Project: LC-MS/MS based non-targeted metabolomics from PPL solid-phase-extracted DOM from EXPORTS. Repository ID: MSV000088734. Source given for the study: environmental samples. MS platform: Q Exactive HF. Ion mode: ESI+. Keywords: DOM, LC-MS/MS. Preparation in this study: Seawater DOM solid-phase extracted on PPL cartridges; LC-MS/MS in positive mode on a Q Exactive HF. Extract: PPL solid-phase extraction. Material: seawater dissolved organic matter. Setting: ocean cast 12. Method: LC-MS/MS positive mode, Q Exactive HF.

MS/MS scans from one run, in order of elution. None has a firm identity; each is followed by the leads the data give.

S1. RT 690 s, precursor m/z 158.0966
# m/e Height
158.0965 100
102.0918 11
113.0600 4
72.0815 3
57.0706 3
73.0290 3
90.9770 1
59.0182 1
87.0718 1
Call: Composition C11H12N+; not identified further. Possibly formed in the source.

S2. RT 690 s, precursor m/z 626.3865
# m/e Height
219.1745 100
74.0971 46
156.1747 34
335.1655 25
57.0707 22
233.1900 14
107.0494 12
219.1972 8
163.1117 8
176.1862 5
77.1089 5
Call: Fragments with one fitting formula: 107.0494 C7H7O+, 74.0971 C4H12N+.

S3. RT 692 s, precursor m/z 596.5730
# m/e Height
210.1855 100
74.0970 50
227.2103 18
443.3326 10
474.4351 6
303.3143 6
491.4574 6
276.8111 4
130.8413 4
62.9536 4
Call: Fragments with one fitting formula: 74.0970 C4H12N+. Tentative formulas, best first: C36H74N3O3+, score 0.12.

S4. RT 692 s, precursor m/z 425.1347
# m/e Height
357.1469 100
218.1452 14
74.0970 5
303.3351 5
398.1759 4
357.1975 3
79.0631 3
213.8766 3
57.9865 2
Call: Tentative formulas, best first: C22H21N2O7+, score 0.33.

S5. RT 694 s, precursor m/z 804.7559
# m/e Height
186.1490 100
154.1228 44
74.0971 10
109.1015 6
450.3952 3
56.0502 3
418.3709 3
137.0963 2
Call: Fragments with one fitting formula: 154.1228 C9H16NO+, 109.1015 C8H13+, 74.0971 C4H12N+.

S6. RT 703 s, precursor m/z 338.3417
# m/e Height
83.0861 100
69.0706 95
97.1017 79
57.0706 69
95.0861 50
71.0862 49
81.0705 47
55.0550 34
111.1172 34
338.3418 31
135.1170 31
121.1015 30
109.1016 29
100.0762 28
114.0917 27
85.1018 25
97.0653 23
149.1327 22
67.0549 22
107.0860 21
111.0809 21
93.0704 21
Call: Ion C22H44NO+, likely [M+H]+ of C22H43NO; structure open. Likely class: Fatty Acyls.

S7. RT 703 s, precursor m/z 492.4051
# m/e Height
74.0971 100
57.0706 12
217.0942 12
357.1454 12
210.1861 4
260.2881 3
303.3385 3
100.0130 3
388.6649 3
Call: Tentative composition C30H54NO4+. This scan alone may not settle the call.

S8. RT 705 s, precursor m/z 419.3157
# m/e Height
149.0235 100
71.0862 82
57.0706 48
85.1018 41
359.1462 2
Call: Assigned ions: 149.0235 C8H5O3+, 71.0862 C5H11+. Ion C26H43O4+, likely [M+H]+ of C26H42O4; structure open. Likely class: Benzene and substituted derivatives.
Ranked candidates for C26H42O4 [M+H]+: Diisononyl phthalate, CC(C)CCCCCCOC(=O)c1ccccc1C(=O)OCCCCCCC(C)C (0.30) | Bis(3,5,5-trimethylhexyl) phthalate, CC(CCOC(=O)c1ccccc1C(=O)OCCC(C)CC(C)(C)C)CC(C)(C)C (0.05) | bis(2,4-dimethylheptyl) benzene-1,2-dicarboxylate, CCCC(C)CC(C)COC(=O)c1ccccc1C(=O)OCC(C)CC(C)CCC (0.03) | something else (0.62)

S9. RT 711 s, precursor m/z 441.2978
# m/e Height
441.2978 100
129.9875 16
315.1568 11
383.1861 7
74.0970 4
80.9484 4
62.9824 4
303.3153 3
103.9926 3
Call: Composition C26H42NaO4+; not identified further.

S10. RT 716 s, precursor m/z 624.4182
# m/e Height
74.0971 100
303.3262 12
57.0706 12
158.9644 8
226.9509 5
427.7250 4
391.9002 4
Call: Fragments with one fitting formula: 74.0971 C4H12N+, 57.0706 C4H9+.

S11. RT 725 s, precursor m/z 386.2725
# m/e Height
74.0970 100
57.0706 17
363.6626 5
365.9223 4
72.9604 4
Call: Fragments with one fitting formula: 74.0970 C4H12N+. Tentative formulas, best first: C21H40NO3S+, score 0.49.

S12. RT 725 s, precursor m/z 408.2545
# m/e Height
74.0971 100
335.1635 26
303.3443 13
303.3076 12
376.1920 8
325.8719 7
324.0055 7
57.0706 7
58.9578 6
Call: Fragments with one fitting formula: 74.0971 C4H12N+, 57.0706 C4H9+. Tentative formulas, best first: C26H34NO3+, score 0.14.

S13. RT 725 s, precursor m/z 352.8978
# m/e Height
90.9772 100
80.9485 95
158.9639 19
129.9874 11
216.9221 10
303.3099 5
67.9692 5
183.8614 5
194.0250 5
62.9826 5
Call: Reads as inorganic or metal-containing ion.

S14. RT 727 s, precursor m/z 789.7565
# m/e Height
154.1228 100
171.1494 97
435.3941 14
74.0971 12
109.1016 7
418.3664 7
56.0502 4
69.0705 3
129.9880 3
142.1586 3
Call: Fragments with one fitting formula: 171.1494 C9H19N2O+, 154.1228 C9H16NO+, 109.1016 C8H13+, 74.0971 C4H12N+.

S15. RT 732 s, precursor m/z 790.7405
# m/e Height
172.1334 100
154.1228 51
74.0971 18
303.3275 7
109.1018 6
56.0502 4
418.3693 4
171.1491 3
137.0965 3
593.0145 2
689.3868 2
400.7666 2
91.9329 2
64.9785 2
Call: Fragments with one fitting formula: 172.1334 C9H18NO2+, 154.1228 C9H16NO+, 109.1018 C8H13+, 74.0971 C4H12N+.
